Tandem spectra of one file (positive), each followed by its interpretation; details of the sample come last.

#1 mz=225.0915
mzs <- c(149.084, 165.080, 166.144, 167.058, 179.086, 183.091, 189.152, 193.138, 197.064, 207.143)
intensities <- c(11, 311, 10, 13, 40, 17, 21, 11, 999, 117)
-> Composition C15H13O2+; not identified further. This scan alone may not settle the call. Some main peaks are unassigned, so the spectrum may be mixed. Elutes at 263 s.

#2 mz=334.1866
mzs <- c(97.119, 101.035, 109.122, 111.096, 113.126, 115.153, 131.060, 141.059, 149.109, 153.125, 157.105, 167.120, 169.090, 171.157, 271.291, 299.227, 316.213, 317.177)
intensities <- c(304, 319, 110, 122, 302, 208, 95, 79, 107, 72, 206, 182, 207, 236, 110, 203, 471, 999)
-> Composition C15H28NO7+; not identified further. This scan alone may not settle the call. Some main peaks are unassigned, so the spectrum may be mixed. Elutes at 253 s.

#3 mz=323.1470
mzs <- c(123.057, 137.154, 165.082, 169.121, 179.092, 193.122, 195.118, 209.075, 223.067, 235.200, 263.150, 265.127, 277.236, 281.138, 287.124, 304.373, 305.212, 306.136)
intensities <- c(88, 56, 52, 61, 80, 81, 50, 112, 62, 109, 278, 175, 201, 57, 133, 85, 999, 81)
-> Ion formula probably C15H24NaO6+. This ion alone may not settle the call. Some main peaks are unassigned, so the spectrum may be mixed. Elutes at 225 s.

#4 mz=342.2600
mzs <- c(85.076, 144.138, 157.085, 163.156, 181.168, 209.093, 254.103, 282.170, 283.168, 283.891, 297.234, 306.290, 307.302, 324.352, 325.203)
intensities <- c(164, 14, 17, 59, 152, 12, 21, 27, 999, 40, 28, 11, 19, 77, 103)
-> Fragments with one fitting formula: 163.156 C6H19N4O+, 85.076 C4H9N2+. Formula: undetermined. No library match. Elutes at 233 s.

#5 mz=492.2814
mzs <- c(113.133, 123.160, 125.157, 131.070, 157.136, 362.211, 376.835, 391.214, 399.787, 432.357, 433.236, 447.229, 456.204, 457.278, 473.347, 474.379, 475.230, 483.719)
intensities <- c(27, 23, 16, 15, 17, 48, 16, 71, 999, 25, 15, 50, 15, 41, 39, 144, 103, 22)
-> Composition C23H42NO10+; not identified further. This scan alone may not settle the call. Some main peaks are unassigned, so the spectrum may be mixed. Elutes at 297 s.

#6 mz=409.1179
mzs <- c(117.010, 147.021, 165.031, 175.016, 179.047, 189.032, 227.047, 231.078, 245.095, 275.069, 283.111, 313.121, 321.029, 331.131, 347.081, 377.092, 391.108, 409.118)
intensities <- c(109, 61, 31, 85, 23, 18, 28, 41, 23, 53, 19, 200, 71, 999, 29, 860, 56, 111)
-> Reads as metal adduct ion. Elutes at 256 s.

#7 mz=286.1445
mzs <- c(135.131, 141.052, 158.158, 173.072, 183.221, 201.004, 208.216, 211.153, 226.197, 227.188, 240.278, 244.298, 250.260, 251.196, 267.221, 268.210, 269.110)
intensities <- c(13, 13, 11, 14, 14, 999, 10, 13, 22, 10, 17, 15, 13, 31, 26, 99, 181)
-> Ion formula probably C17H20NO3+. This scan alone may not settle the call. Some main peaks are unassigned, so the spectrum may be mixed. Elutes at 244 s.

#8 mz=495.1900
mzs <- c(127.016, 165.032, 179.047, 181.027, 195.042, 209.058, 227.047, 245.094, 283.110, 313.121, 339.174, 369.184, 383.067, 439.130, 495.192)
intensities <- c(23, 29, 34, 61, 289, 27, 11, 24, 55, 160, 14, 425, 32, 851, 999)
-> Formula candidates: C21H37O9P2+ 0.44. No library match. Elutes at 264 s.

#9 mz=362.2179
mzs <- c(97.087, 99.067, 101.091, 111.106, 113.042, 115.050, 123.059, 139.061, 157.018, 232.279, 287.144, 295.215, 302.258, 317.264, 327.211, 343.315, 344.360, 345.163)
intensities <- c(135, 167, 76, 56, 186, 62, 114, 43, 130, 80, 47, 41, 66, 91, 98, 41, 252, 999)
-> Composition C17H32NO7+; not identified further. This scan alone may not settle the call. Some main peaks are unassigned, so the spectrum may be mixed. Elutes at 287 s.

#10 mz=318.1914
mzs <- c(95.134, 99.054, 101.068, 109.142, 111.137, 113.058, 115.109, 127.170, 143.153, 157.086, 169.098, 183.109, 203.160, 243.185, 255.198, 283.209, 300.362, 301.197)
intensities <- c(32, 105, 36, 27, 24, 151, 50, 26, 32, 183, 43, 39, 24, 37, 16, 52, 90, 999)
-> Composition C15H28NO6+; not identified further. This scan alone may not settle the call. Some main peaks are unassigned, so the spectrum may be mixed. Elutes at 228 s.

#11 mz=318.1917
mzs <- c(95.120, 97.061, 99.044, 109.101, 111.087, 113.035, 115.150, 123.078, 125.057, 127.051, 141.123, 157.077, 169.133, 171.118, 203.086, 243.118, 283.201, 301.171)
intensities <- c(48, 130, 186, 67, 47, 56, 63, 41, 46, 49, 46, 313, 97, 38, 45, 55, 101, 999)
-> Composition C15H28NO6+; not identified further. This scan alone may not settle the call. Some main peaks are unassigned, so the spectrum may be mixed. Elutes at 289 s.

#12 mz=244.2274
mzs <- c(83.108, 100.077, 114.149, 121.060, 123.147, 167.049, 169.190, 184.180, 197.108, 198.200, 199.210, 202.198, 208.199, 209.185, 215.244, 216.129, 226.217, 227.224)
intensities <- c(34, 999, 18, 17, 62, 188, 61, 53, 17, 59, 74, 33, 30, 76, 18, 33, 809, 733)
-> C14H30NO2+; most likely C14H29NO2 as [M+H]+. No structure assigned. Elutes at 253 s.

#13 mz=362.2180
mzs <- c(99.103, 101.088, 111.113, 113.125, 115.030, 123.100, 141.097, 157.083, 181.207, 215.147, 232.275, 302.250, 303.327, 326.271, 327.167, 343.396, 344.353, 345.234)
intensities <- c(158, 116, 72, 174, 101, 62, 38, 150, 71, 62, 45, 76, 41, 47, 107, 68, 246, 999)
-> Composition C17H32NO7+; not identified further. This scan alone may not settle the call. Some main peaks are unassigned, so the spectrum may be mixed. Elutes at 250 s.

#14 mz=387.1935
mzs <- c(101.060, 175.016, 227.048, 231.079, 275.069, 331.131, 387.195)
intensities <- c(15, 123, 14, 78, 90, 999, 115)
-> Precursor loses C4H8 to 331.131. Formula candidates: C19H32O6P+ 0.56; C24H28NaO3+ 0.09. The first would be C19H31O6P as [M+H]+. Under C19H32O6P+: peaks explained: 331.131 C15H24O6P+, 275.069 C11H16O6P+, 231.079 C10H16O4P+, 175.016 C6H8O4P+. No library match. Elutes at 253 s.

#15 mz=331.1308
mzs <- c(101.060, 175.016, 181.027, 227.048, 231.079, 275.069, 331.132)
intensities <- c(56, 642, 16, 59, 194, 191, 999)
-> Ion formula probably C15H24O6P+. Elutes at 276 s.
Peak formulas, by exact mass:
101.060 = C5H9O2+
175.016 = C6H8O4P+
227.048 = C10H12O4P+
231.079 = C10H16O4P+
275.069 = C11H16O6P+ (C4H8 lost)
331.132 = precursor
Chance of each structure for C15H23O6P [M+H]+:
CCCCOP(=O)(OCC1(CO)COC1)Oc1ccccc1 (in silico) (0.15)
none of these (0.85)

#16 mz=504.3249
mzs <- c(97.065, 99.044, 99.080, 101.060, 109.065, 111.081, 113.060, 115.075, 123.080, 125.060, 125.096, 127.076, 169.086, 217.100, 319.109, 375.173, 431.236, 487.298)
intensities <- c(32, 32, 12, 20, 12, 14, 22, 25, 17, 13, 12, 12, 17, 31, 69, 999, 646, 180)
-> Ion formula probably C29H47NO4P+. Elutes at 302 s.
Peak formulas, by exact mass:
319.109 = C17H20O4P+
375.173 = C21H28O4P+
431.236 = C25H36O4P+ (C4H11N lost)
487.298 = C29H44O4P+ (NH3 lost)
Chance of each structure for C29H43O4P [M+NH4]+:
CC(C)(C)c1cc2c(c(C(C)(C)C)c1)OP(=O)(O)Oc1c(cc(C(C)(C)C)cc1C(C)(C)C)C2 (0.47)
none of these (0.53)

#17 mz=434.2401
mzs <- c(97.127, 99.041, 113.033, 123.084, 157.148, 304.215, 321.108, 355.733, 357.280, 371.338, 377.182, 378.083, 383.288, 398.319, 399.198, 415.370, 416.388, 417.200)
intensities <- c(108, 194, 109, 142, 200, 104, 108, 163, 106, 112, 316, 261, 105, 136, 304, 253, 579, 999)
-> Ion formula probably C20H36NO9+. This scan alone may not settle the call. Elutes at 237 s.

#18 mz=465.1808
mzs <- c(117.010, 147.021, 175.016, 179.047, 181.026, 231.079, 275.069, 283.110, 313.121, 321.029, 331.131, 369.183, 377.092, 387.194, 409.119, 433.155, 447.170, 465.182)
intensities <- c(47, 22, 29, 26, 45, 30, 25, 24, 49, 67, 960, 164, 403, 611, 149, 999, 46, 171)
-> Precursor loses CH4O to 433.155, C4H8 to 409.119. Formula candidates: C20H35O8P2+ 0.60. The first would be C20H34O8P2 as [M+H]+. Under C20H35O8P2+: peaks explained: 447.170 C20H33O7P2+, 433.155 C19H31O7P2+, 409.119 C16H27O8P2+, 377.092 C15H23O7P2+, 369.183 C19H30O5P+, 321.029 C11H15O7P2+, 313.121 C15H22O5P+, 181.026 C5H10O5P+. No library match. Elutes at 268 s.

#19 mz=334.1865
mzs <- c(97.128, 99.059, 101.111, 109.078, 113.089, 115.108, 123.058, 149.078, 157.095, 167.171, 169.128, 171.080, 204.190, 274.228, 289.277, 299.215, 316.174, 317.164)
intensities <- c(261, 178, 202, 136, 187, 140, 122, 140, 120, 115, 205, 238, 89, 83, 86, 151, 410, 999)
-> Composition C15H28NO7+; not identified further. This scan alone may not settle the call. Elutes at 220 s.

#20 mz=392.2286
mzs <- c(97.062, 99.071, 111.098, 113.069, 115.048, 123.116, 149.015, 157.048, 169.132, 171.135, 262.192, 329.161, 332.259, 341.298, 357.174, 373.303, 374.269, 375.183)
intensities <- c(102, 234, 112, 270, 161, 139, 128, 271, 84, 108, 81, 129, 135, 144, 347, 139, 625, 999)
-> Ion formula probably C18H34NO8+. This scan alone may not settle the call. Some main peaks are unassigned, so the spectrum may be mixed. Elutes at 248 s.

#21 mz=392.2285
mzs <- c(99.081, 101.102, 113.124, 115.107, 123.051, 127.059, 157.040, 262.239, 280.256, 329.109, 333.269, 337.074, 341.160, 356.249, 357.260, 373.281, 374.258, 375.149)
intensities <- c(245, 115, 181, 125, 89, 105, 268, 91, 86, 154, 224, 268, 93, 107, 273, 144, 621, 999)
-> Ion formula probably C18H34NO8+. This scan alone may not settle the call. Some main peaks are unassigned, so the spectrum may be mixed. Elutes at 296 s.

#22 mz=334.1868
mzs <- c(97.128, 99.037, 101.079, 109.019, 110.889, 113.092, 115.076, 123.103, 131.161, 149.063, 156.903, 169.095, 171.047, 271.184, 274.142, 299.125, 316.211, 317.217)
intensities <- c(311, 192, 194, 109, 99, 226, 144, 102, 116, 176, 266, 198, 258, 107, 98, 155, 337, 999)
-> Composition C15H28NO7+; not identified further. This scan alone may not settle the call. Some main peaks are unassigned, so the spectrum may be mixed. Elutes at 279 s.

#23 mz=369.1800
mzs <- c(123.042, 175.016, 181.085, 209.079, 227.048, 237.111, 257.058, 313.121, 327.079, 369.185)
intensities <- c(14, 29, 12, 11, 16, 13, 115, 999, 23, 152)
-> Ion formula probably C21H25N2O4+. This scan alone may not settle the call. Elutes at 292 s.

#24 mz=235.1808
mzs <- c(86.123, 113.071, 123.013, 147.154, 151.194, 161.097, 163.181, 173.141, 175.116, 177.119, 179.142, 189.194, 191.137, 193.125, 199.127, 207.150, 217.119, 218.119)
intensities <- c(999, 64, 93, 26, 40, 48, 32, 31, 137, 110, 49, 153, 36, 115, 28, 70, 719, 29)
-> Ion formula probably C14H23N2O+. This scan alone may not settle the call. Some main peaks are unassigned, so the spectrum may be mixed. Elutes at 257 s.

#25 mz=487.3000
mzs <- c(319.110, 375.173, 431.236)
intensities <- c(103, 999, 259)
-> [M+H]+ of C29H43O4P; best candidate, uncertain: CC(C)(C)c1cc2c(c(C(C)(C)C)c1)OP(=O)(O)Oc1c(cc(C(C)(C)C)cc1C(C)(C)C)C2. Likely class: Organic phosphoric acids and derivatives. Elutes at 291 s.
Peak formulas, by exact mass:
319.110 = C17H20O4P+
375.173 = C21H28O4P+
431.236 = C25H36O4P+ (C4H8 lost)
Chance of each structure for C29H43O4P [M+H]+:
CC(C)(C)c1cc2c(c(C(C)(C)C)c1)OP(=O)(O)Oc1c(cc(C(C)(C)C)cc1C(C)(C)C)C2 (0.52)
CC(C)(C)c1ccc2c(C(C)(C)C)c1Cc1c(C(C)(C)C)ccc(c1C(C)(C)C)OP(=O)(O)O2 (0.04)
COP1(=O)Oc2c(cc(C(C)(C)C)cc2C(C)(C)C)-c2cc(C(C)(C)C)cc(C(C)(C)C)c2O1 (0.04)
CC(C)(C)c1cc2c(c(C(C)(C)C)c1)Cc1c(cc(C(C)(C)C)cc1C(C)(C)C)OP(=O)(O)O2 (0.04)
none of these (0.36)

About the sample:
Instrument: LTQ Velos ETD
Run type: pooled QC
Method: LC-MS/MS lipidomics, positive mode
Title: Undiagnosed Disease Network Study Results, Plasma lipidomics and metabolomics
